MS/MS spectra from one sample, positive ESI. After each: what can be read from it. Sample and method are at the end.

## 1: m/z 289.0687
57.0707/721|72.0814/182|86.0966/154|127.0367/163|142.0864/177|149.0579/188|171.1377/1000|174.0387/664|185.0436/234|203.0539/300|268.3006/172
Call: Fragments with one fitting formula: 142.0864 C7H12NO2+, 86.0966 C5H12N+, 72.0814 C4H10N+, 57.0707 C4H9+. Possible markers: 86.0966 (leucine or isoleucine immonium). The spectrum may be mixed. Retention 3.5 min. Collision energy 40.

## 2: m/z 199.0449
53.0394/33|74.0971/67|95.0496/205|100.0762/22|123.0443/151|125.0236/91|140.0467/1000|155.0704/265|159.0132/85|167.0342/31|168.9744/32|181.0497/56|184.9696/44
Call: Unknown. The spectrum may be mixed. Retention 3.5 min. Collision energy 40.

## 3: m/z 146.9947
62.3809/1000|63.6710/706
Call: Reads as inorganic or metal-containing ion. A better scan would help confirm this. The spectrum may be mixed. Retention 3.5 min. Collision energy 40.

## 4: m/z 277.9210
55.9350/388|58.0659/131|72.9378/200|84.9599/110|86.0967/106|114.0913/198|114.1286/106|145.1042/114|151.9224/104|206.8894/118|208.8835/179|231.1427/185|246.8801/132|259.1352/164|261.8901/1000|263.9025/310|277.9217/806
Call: Reads as inorganic or metal-containing ion. The spectrum may be mixed. Retention 3.5 min. Collision energy 40.

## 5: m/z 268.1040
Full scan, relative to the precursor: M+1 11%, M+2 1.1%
136.0615/1000 C5H6N5+ protonated adenine|137.0664/21|268.1040/137 C10H14N5O4+ (precursor)
Call: Likely Adenosine, Nc1ncnc2c1ncn2C1OC(CO)C(O)C1O (C10H13N5O4, [M+H]+). Retention 3.5 min. Collision energy 40.
Structure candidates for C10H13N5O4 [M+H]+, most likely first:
75% Adenosine, Nc1ncnc2c1ncn2C1OC(CO)C(O)C1O
25% other

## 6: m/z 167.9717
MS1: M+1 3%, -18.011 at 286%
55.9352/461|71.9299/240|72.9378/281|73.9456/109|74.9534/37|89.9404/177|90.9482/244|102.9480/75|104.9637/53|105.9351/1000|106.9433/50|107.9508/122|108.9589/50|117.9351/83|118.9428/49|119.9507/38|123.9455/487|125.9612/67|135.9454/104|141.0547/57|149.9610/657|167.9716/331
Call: Reads as inorganic or metal-containing ion. Retention 3.5 min. Collision energy 40.

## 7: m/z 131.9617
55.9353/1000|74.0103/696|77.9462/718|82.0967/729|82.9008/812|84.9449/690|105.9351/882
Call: Reads as inorganic or metal-containing ion. The spectrum may be mixed. Retention 3.5 min. Collision energy 40.

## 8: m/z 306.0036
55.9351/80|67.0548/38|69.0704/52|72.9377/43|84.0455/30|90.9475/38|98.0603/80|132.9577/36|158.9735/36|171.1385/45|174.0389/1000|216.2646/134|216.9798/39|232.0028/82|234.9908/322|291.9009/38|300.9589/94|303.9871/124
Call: Fragments with one fitting formula: 98.0603 C5H8NO+, 69.0704 C5H9+. The spectrum may be mixed. Retention 3.5 min. Collision energy 40.

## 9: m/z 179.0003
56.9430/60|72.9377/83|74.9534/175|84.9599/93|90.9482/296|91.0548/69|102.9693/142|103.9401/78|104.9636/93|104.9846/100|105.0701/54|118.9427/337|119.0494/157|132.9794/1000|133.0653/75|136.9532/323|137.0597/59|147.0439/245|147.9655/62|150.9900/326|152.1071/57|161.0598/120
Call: Reads as inorganic or metal-containing ion. The spectrum may be mixed. Retention 3.6 min. Collision energy 40.

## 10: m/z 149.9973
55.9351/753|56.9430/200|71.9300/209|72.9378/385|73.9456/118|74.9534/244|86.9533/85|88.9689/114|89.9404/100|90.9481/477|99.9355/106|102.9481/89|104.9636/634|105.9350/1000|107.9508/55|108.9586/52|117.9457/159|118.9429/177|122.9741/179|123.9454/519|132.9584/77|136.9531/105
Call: Reads as inorganic or metal-containing ion. The spectrum may be mixed. Retention 3.6 min. Collision energy 40.

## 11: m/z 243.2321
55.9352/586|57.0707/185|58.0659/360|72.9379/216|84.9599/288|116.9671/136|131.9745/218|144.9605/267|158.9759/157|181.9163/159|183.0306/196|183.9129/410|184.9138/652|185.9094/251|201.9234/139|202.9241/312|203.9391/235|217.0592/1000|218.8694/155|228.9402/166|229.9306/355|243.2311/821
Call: Reads as inorganic or metal-containing ion. The spectrum may be mixed. Retention 3.6 min. Collision energy 40.

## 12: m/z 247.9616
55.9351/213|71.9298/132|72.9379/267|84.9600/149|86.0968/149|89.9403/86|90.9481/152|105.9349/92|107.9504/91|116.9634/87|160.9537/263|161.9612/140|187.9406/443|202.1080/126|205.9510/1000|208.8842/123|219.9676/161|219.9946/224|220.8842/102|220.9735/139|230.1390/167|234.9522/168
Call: Reads as inorganic or metal-containing ion. The spectrum may be mixed. Retention 3.6 min. Collision energy 40.

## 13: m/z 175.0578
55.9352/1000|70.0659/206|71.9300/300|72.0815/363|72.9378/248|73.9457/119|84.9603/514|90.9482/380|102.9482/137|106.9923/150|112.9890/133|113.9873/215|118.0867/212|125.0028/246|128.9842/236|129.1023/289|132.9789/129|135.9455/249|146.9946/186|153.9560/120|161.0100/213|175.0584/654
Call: Fragments with one fitting formula: 70.0659 C4H8N+. Possible markers: 70.0659 (proline immonium). The spectrum may be mixed. Retention 3.6 min. Collision energy 40.

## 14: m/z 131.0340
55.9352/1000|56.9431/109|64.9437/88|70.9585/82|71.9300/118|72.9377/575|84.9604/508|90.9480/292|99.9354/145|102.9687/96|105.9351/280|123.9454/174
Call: Reads as inorganic or metal-containing ion. The spectrum may be mixed. Retention 3.6 min. Collision energy 40.

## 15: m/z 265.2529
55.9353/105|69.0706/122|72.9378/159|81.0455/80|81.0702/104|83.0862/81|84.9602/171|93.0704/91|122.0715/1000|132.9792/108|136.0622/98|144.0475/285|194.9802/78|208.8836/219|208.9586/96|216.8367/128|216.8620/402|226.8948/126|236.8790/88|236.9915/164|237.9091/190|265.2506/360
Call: Tentative composition C18H33O+. Another ion of the same compound would help confirm this. The spectrum may be mixed. Retention 3.6 min. Collision energy 40.

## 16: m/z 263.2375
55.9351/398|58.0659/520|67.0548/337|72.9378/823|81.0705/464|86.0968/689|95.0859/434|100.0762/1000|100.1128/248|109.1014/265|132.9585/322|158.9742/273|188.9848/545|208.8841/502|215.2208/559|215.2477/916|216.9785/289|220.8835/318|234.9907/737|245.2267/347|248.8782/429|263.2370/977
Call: Losses from the precursor: H2O to 245.2267. Fragments with one fitting formula: 109.1014 C8H13+, 95.0859 C7H11+, 81.0705 C6H9+, 67.0548 C5H7+, 58.0659 C3H8N+. The spectrum may be mixed. Retention 3.6 min. Collision energy 40.

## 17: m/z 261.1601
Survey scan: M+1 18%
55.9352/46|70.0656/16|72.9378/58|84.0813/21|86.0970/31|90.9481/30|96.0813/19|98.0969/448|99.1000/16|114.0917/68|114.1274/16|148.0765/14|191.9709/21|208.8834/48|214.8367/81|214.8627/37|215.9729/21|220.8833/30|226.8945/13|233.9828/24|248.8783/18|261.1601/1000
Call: Fragments with one fitting formula: 114.0917 C6H12NO+, 98.0969 C6H12N+, 86.0970 C5H12N+. Candidate ion formulas, none certain: C15H21N2O2+, score 0.39. Retention 3.6 min. Collision energy 40.

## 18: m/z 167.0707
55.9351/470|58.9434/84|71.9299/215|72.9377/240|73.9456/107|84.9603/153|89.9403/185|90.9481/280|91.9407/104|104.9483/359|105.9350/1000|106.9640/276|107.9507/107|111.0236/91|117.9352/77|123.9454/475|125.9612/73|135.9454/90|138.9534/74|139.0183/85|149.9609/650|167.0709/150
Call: Reads as inorganic or metal-containing ion. The spectrum may be mixed. Retention 3.6 min. Collision energy 40.

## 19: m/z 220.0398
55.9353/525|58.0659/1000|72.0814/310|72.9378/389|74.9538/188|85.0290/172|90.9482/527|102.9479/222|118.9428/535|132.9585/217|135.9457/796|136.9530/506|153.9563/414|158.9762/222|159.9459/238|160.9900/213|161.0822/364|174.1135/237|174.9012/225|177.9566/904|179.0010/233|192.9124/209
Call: Reads as inorganic or metal-containing ion. The spectrum may be mixed. Retention 3.6 min. Collision energy 40.

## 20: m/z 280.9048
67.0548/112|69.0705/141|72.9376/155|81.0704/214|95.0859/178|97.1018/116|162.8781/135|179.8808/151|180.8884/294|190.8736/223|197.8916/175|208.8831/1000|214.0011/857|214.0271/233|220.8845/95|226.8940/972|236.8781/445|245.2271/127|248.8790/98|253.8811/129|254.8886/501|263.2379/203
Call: Reads as inorganic or metal-containing ion. The spectrum may be mixed. Retention 3.6 min. Collision energy 40.

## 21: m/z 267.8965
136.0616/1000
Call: Reads as inorganic or metal-containing ion. A better scan would help confirm this. The spectrum may be mixed. Retention 3.6 min. Collision energy 40.

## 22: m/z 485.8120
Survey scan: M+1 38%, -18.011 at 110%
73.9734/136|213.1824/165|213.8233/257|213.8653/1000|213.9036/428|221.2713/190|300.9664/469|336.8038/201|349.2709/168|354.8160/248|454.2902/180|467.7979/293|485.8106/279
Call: Reads as inorganic or metal-containing ion. Retention 3.6 min. Collision energy 40.

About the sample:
Species: Triticum aestivum
Mass spectrometer: Thermo Q Exactive HF-X Orbitrap
Run details: material: grain; strain: Zhoumai 22; method: positive polarity, C18; extract: 80% methanol; sample source: wheat grains; cultivar: ZM22
Title: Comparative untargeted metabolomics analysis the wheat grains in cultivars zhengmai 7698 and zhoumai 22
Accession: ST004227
